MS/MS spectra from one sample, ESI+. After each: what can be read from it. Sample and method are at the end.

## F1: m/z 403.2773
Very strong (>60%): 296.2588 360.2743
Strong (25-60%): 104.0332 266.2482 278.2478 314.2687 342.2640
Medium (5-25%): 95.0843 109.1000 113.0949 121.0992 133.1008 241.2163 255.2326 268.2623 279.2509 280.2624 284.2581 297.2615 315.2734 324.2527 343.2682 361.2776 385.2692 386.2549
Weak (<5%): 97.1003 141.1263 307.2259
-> Ion C20H39N2O6+, likely [M+H]+ of C20H38N2O6; structure open. Estimated probability 0.85. Eluted at 8.9 min.
Fragment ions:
  95.0843 = C7H11+
  97.1003 = C7H13+
  104.0332 = C3H6NO3+
  109.1000 = C8H13+
  113.0949 = C7H13O+
  121.0992 = C9H13+
  133.1008 = C10H13+
  141.1263 = C9H17O+
  241.2163 = C15H29O2+ loss of C5H10N2O4
  255.2326 = C16H31O2+ loss of C4H8N2O4
  266.2482 = C17H32NO+ loss of C3H7NO5
  268.2623 = C17H34NO+ loss of C3H5NO5
  278.2478 = C18H32NO+ loss of C2H7NO5
  280.2624 = C18H34NO+ loss of C2H5NO5
  284.2581 = C17H34NO2+ loss of C3H5NO4
  296.2588 = C18H34NO2+ loss of C2H5NO4
  307.2259 = C19H31O3+ loss of CH8N2O3
  314.2687 = C18H36NO3+ loss of C2H3NO3
  324.2527 = C19H34NO3+ loss of CH5NO3
  342.2640 = C19H36NO4+ loss of CH3NO2
  360.2743 = C19H38NO5+ loss of HNCO
  385.2692 = C20H37N2O5+ loss of H2O
  386.2549 = C20H36NO6+ loss of NH3

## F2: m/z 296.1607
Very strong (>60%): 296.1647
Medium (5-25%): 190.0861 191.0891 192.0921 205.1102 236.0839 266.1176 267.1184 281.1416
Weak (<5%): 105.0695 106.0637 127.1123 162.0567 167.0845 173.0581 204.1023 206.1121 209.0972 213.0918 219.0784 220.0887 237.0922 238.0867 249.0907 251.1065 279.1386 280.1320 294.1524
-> Ranked ion formulas (unconfirmed): C19H22NO2+ 0.56. If right, neutral C19H21NO2, [M+H]+. Assuming C19H22NO2+: fragment formulas: 280.1320 C18H18NO2+, 279.1386 C19H19O2+, 266.1176 C17H16NO2+, 251.1065 C17H15O2+, 238.0867 C15H12NO2+, 237.0922 C16H13O2+, 219.0784 C16H11O+, 213.0918 C14H13O2+, 209.0972 C15H13O+, 204.1023 C12H14NO2+, 190.0861 C11H12NO2+, 173.0581 C11H9O2+, 167.0845 C13H11+, 127.1123 C8H15O+, 106.0637 C7H8N+, 105.0695 C8H9+. Eluted at 8.9 min.

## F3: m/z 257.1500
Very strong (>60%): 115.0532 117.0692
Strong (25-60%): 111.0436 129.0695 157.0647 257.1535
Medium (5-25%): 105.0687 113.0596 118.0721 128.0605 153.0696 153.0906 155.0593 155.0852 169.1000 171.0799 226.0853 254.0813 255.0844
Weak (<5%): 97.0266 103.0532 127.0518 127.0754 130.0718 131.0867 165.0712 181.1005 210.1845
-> Ranked ion formulas (unconfirmed): C17H21O2+ 0.23. Eluted at 8.5 min.

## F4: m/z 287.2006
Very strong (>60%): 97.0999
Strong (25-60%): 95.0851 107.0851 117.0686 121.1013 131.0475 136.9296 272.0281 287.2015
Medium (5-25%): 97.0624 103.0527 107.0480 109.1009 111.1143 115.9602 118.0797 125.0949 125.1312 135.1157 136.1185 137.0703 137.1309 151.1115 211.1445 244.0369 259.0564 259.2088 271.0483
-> Low-mass fragments fit 125.1312 C9H17+, 121.1013 C9H13+, 111.1143 C8H15+, 97.0999 C7H13+. Eluted at 8.7 min.

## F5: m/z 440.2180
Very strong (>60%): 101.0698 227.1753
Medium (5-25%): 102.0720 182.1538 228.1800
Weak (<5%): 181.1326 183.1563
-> Tentative composition C22H35NO6P+. Another ion of the same compound would help confirm this. Much of the strong signal is not assigned to this ion. Eluted at 8.7 min.

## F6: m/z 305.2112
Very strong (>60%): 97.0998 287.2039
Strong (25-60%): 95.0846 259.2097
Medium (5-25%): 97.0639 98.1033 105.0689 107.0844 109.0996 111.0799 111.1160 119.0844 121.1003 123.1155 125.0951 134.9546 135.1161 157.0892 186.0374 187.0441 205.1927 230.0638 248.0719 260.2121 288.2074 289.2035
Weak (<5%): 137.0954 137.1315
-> Tentative composition C19H29O3+. A better scan would help confirm this. Estimated probability 0.80. Eluted at 8.7 min.
Fragment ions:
  95.0846 = C7H11+
  97.0639 = C6H9O+
  97.0998 = C7H13+
  105.0689 = C8H9+
  107.0844 = C8H11+ loss of C11H18O3
  109.0996 = C8H13+ loss of C11H16O3
  111.0799 = C7H11O+ loss of C12H18O2
  111.1160 = C8H15+ loss of C11H14O3
  119.0844 = C9H11+ loss of C10H18O3
  121.1003 = C9H13+ loss of C10H16O3
  123.1155 = C9H15+ loss of C10H14O3
  125.0951 = C8H13O+ loss of C11H16O2
  135.1161 = C10H15+ loss of C9H14O3
  137.0954 = C9H13O+ loss of C10H16O2
  137.1315 = C10H17+ loss of C9H12O3
  205.1927 = C15H25+ loss of C4H4O3

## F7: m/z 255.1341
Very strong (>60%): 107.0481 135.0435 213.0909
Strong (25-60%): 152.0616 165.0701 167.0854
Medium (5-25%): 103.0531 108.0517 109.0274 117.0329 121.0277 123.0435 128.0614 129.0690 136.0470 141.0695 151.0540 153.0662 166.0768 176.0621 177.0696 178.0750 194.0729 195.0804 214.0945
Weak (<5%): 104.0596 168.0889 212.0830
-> Ranked ion formulas (unconfirmed): C17H19O2+ 0.50. Eluted at 8.7 min.

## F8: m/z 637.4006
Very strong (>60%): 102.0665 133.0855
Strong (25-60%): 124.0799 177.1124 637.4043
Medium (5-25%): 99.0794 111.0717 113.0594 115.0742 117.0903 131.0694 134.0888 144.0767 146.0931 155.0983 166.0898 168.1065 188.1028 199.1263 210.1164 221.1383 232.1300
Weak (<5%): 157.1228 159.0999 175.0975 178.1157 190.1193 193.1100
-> Tentatively GameXPeptide F, CC(C)CC1NC(=O)C(Cc2ccc(N)cc2)NC(=O)C(CC(C)C)NC(=O)C(CC(C)C)NC(=O)C(CC(C)C)NC1=O or a related isomer (C33H54N6O5, [M+Na]+). Class: Carboxylic acids and derivatives. Another ion of the same compound would help confirm this. Estimated probability 0.66. Eluted at 8.5 min.
Fragment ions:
  99.0794 = C6H11O+
  102.0665 = C3H8N3O+
  113.0594 = C6H9O2+
  115.0742 = C6H11O2+
  117.0903 = C6H13O2+
  131.0694 = C6H11O3+
  210.1164 = C5H16N5O4+
  637.4043 = C33H54N6NaO5+ (precursor)

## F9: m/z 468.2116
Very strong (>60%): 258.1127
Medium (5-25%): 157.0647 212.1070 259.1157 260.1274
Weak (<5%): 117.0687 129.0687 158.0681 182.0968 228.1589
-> Ranked ion formulas (unconfirmed): C25H30N3O6+ 0.13. Eluted at 8.5 min.

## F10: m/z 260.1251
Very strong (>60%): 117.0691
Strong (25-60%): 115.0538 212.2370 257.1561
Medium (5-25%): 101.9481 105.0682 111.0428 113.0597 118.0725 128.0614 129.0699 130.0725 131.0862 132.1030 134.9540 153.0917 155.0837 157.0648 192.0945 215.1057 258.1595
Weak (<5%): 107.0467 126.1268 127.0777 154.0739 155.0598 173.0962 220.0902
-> Tentative composition C15H18NO3+. A better scan would help confirm this. Estimated probability 0.75. Eluted at 8.7 min.
Fragment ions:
  105.0682 = C8H9+ loss of C7H9NO3
  107.0467 = C7H7O+ loss of C8H11NO2
  111.0428 = C6H7O2+ loss of C9H11NO
  113.0597 = C6H9O2+ loss of C9H9NO
  115.0538 = C9H7+ loss of C6H11NO3
  117.0691 = C9H9+ loss of C6H9NO3
  129.0699 = C10H9+ loss of C5H9NO3
  131.0862 = C10H11+ loss of C5H7NO3
  153.0917 = C9H13O2+ loss of C6H5NO
  155.0837 = C12H11+ loss of C3H7NO3
  157.0648 = C11H9O+ loss of C4H9NO2
  173.0962 = C12H13O+ loss of C3H5NO2
  215.1057 = C14H15O2+ loss of CH3NO

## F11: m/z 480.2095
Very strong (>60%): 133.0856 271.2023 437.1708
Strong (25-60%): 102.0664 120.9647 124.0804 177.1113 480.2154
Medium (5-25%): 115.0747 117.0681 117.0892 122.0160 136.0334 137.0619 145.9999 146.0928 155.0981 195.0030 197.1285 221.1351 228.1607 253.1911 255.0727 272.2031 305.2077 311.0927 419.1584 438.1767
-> Tentative composition C22H36NNaO7P+. Another ion of the same compound would help confirm this. Estimated probability 0.66. Eluted at 8.7 min.
Fragment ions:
  115.0747 = C6H11O2+
  117.0892 = C6H13O2+
  133.0856 = C6H13O3+
  145.9999 = C4H5NO3P+
  146.0928 = C8H13NNa+
  177.1113 = C8H17O4+
  255.0727 = C10H17NaO4P+
  419.1584 = C20H29NaO6P+ loss of C2H7NO
  437.1708 = C20H31NaO7P+ loss of C2H5N

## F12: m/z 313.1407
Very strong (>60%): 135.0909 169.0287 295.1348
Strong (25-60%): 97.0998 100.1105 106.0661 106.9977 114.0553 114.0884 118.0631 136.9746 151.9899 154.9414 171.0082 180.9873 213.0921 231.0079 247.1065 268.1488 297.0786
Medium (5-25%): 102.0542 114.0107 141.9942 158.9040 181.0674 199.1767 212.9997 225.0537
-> Low-mass fragments fit 114.0553 C5H8NO2+, 102.0542 C4H8NO2+, 100.1105 C6H14N+, 97.0998 C7H13+. Eluted at 8.9 min.

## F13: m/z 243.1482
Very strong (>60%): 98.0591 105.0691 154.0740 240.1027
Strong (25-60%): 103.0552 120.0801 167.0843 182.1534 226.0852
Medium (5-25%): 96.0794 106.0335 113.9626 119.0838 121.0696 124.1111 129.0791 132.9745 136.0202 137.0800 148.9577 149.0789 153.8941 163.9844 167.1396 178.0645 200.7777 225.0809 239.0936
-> Tentative composition C15H19N2O+. A better scan would help confirm this. Much of the strong signal is not assigned to this ion. Eluted at 8.6 min.

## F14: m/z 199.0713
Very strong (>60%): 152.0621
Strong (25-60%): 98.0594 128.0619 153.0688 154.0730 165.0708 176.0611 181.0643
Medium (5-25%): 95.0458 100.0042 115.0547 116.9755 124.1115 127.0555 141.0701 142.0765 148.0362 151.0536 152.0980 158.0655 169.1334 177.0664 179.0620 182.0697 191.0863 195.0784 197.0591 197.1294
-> Tentative composition C13H11O2+. Eluted at 8.8 min.

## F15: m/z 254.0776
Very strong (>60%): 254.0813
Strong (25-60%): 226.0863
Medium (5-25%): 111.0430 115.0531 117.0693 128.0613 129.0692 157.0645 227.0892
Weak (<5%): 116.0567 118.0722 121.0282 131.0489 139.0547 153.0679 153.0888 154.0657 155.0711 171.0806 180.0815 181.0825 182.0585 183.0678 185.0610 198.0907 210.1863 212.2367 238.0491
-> Likely calcium adduct ion: CaC9H19O4Na+. Estimated probability 0.52. Eluted at 8.6 min.

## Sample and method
Sample origin: Photorhabdus or Xenorhabdus
MS platform: impact
Preparation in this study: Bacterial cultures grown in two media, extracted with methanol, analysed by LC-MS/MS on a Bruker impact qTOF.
Material: bacterial culture extract
Method: Bruker impact qTOF LC-MS/MS
Extract: methanol
Dataset: PhotoXeno Thai screen
